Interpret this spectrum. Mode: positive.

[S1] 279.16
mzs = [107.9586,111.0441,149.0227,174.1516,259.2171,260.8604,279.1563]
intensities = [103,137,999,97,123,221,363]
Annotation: Small ions: 111.0441 C6H7O2+. tR 2.3 min.

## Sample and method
Sample origin: Homo sapiens
MS platform: LTQ Orbitrap Velos
Run details: method: lipidomics, positive mode, HSS T3 column, LTQ Orbitrap Velos; treatment: mock infection; material: primary human microvascular endothelial cells; extract: MPLEx chloroform phase (lipids); time: 12 h
Study: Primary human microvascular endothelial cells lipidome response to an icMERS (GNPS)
